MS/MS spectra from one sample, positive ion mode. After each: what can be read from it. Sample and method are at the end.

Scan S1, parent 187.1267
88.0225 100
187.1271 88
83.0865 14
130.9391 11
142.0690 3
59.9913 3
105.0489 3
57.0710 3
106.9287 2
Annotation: Fragments with one fitting formula: 83.0865 C6H11+. No formula scored well. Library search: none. Elutes at 38.7 min.

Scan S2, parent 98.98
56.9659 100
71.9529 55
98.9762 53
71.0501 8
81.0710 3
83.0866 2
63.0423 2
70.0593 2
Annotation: Reads as inorganic or metal-containing ion. Confidence 0.80. Elutes at 38.1 min.

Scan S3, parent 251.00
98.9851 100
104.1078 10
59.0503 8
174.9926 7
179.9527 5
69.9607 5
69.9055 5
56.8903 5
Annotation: Reads as inorganic or metal-containing ion. Confidence 0.80. Elutes at 38.3 min.

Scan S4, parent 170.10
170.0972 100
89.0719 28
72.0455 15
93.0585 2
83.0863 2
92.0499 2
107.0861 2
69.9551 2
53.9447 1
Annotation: Fragments with one fitting formula: 107.0861 C8H11+, 83.0863 C6H11+. No formula scored well. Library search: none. Elutes at 38.6 min.

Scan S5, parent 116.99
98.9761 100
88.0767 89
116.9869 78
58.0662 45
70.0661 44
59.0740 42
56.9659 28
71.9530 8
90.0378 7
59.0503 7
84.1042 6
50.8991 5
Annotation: No formula scored well. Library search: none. Elutes at 37.7 min.

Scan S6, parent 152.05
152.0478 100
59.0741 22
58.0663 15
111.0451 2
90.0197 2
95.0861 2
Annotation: No formula scored well. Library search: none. Elutes at 38.3 min.

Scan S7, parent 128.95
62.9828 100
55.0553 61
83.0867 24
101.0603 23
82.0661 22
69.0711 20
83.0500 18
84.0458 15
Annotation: No formula scored well. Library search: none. Elutes at 38.1 min.

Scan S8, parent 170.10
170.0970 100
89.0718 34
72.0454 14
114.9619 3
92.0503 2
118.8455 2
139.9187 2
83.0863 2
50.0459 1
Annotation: No formula scored well. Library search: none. Elutes at 37.9 min.

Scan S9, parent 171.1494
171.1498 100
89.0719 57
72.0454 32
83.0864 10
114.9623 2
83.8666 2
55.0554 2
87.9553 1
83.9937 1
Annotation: Fragments with one fitting formula: 89.0719 C3H9N2O+, 83.0864 C6H11+, 72.0454 C3H6NO+. No formula scored well. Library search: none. Elutes at 37.9 min.

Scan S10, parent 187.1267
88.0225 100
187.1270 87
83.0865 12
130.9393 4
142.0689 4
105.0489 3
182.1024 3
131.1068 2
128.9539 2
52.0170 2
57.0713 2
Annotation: Fragments with one fitting formula: 83.0865 C6H11+. No formula scored well. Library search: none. Elutes at 38.3 min.

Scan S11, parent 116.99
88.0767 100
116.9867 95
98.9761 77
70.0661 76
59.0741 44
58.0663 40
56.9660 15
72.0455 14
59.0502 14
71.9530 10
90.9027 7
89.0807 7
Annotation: No formula scored well. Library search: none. Elutes at 38.7 min.

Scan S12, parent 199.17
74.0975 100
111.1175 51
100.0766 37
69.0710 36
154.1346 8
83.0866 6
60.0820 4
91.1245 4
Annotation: Fragments with one fitting formula: 111.1175 C8H15+, 83.0866 C6H11+, 69.0710 C5H9+. No formula scored well. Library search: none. Elutes at 37.7 min.

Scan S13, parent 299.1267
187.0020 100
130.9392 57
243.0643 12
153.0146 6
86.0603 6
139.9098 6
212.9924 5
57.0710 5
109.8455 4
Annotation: Fragments with one fitting formula: 86.0603 C4H8NO+, 57.0710 C4H9+. No formula scored well. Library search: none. Elutes at 38.1 min.

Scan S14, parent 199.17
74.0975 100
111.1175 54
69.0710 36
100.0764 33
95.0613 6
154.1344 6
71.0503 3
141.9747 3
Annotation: Fragments with one fitting formula: 154.1344 C8H16N3+, 111.1175 C8H15+, 69.0710 C5H9+. No formula scored well. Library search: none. Elutes at 38.1 min.

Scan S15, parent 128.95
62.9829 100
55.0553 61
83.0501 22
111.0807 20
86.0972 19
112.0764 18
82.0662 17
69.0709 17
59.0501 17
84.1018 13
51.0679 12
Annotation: No formula scored well. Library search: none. Elutes at 38.5 min.

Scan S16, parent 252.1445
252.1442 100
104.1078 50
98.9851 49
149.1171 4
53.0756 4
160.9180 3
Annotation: Fragments with one fitting formula: 149.1171 C7H17O3+, 104.1078 C5H14NO+. No formula scored well. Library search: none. Elutes at 38.5 min.

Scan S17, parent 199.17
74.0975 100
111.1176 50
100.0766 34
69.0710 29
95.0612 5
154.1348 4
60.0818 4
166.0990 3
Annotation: Fragments with one fitting formula: 111.1176 C8H15+, 69.0710 C5H9+. No formula scored well. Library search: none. Elutes at 38.5 min.

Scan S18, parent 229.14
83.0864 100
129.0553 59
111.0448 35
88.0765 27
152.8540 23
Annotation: No formula scored well. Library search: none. Elutes at 37.9 min.

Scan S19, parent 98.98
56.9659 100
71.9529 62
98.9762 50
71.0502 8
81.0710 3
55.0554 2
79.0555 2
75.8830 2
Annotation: Reads as inorganic or metal-containing ion. Confidence 0.80. Elutes at 38.6 min.

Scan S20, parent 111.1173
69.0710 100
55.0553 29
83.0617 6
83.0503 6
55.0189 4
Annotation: Fragments with one fitting formula: 69.0710 C5H9+, 55.0553 C4H7+. No formula scored well. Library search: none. Elutes at 38.5 min.

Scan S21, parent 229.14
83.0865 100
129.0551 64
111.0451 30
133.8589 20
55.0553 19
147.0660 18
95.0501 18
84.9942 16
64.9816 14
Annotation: No formula scored well. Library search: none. Elutes at 38.3 min.

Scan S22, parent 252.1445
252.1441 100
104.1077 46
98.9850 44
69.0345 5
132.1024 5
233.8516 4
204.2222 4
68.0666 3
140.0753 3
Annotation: Fragments with one fitting formula: 104.1077 C5H14NO+, 69.0345 C4H5O+. No formula scored well. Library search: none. Elutes at 38.2 min.

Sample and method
Organism: Caulobacter_sp
Instrument: Q Exactive
Preparation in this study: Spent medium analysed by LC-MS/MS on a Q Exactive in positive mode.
Material: spent medium
Strain: URHA0033
Method: Q Exactive, positive mode, LC-MS/MS
Treatment: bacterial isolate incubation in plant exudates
Study: Avena isolates exudates uptake
Tags: Avena, isolates, exudates, uptake
